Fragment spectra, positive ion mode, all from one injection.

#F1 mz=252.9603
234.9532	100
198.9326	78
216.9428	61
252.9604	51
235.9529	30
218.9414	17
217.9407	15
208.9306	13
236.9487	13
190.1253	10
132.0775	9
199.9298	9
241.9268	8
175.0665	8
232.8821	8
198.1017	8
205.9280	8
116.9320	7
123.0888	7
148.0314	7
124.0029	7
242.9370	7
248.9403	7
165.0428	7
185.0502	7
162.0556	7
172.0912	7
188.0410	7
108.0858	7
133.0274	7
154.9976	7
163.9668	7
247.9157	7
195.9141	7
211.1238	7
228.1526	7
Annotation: Likely inorganic or metal-containing ion. A better scan would help confirm this. RT = 1.0 min

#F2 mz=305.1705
100.0767	100	C5H10NO+
101.0808	19
146.0809	18	C6H12NO3+
263.9030	18
120.0792	16
110.0582	15
132.1028	15	C6H14NO2+
215.1376	14
84.0799	14	C5H10N+
169.1326	14	C9H17N2O+
156.0658	12	C7H10NO3+
147.0979	11
212.9198	11
187.1262	11
239.1274	11
82.0658	10	C5H8N+
160.8431	10
95.0634	10
202.0995	10
281.9196	10
81.9471	10
220.1753	9
102.0793	9
103.0791	9
144.1030	9	C7H14NO2+
86.0978	9	C5H12N+
261.9084	9
95.0459	9
157.0675	9
151.0834	9
115.0436	8
111.0573	8
144.0827	8
130.0945	8
174.0920	8	C11H12NO+
122.0954	8
Annotation: C13H25N2O6+; most likely C13H24N2O6 as [M+H]+. No structure assigned. A better scan would help confirm this. RT = 1.0 min

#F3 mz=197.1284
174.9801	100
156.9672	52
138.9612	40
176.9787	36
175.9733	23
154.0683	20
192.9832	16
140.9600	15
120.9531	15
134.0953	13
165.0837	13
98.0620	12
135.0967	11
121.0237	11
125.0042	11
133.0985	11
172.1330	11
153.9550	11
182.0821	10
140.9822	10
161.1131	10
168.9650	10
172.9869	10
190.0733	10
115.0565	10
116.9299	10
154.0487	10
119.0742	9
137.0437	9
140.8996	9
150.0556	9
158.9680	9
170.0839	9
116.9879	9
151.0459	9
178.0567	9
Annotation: Tentative composition C10H17N2O2+. The call may need more than this one scan. Some main peaks are unassigned, so the spectrum may be mixed. RT = 1.3 min

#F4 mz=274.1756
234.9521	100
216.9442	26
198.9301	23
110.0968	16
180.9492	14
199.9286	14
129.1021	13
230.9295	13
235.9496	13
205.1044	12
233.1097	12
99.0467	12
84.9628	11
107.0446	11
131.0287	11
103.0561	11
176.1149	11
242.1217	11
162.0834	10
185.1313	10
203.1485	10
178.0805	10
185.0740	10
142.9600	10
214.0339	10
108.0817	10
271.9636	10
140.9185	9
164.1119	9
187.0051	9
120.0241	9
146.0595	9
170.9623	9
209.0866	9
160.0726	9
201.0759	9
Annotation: Fragments with one fitting formula: 110.0968 C7H12N+, 108.0817 C7H10N+. RT = 0.8 min

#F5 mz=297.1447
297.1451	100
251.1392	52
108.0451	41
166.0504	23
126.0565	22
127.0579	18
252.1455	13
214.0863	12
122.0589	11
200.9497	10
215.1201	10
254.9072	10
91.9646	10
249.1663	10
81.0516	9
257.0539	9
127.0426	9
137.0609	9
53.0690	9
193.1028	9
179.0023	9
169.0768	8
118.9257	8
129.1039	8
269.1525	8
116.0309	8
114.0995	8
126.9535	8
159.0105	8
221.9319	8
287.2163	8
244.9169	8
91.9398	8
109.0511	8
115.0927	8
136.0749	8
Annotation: Tentative composition C14H21N2O5+. RT = 1.3 min

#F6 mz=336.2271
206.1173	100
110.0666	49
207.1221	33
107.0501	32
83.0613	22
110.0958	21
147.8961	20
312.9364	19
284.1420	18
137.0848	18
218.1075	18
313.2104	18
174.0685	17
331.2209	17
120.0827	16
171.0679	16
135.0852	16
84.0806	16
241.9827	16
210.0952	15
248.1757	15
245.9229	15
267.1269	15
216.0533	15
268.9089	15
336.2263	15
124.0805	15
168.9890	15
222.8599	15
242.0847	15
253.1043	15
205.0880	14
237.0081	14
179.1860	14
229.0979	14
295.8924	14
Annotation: Ion formula C18H30N3O3+; adduct and structure open. A better scan would help confirm this. Some main peaks are unassigned, so the spectrum may be mixed. RT = 1.3 min

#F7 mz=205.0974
118.0648	100	C8H8N+ loss of C3H5NO2
143.0720	48
146.0597	37	C9H8NO+ loss of C2H5NO
115.0551	36	C9H7+ loss of C2H6N2O2
144.0790	28
156.9758	25
117.0576	24	C8H7N+•
142.0650	20	C10H8N+ loss of CH5NO2
174.9842	19
184.9704	19
148.9492	16
132.0812	15	C9H10N+ loss of C2H3NO2
120.9544	13
188.0724	12
130.0665	10	C9H8N+ loss of C2H5NO2
131.0676	10
138.9626	9
147.1426	9
91.0530	8
160.0765	8	C10H10NO+ loss of CH3NO
170.0564	8
116.0557	8
172.9710	8
93.0602	7
172.9450	7
164.1450	7
158.0892	6
178.9537	6
84.9635	6
98.9893	6
90.0321	6
137.9933	6
98.0678	5
157.9867	5
186.1009	5
133.0860	5
Annotation: Ion formula C11H13N2O2+; adduct and structure open. A better scan would help confirm this. RT = 1.1 min.
Structure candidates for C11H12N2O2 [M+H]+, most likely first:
- Tryptophan, NC(Cc1c[nH]c2ccccc12)C(=O)O (13%)
- something else (87%)

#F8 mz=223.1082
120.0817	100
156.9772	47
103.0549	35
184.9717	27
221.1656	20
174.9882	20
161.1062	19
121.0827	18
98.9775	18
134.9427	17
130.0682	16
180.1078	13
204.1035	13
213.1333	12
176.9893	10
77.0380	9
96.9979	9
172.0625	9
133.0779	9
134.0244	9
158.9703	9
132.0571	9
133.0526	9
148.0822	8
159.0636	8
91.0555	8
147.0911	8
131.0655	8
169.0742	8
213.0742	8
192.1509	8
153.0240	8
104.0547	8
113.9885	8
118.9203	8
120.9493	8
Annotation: C11H15N2O3+; most likely C11H14N2O3 as [M+H]+. No structure assigned. Some main peaks are unassigned, so the spectrum may be mixed. RT = 0.9 min

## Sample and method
Source: Mus musculus
Instrument: maXis
Material: feces
Treatment: drinking water only (control)
Treatment stage: Pre-treatment
Method: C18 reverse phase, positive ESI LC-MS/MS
Time: d0 pre treatment
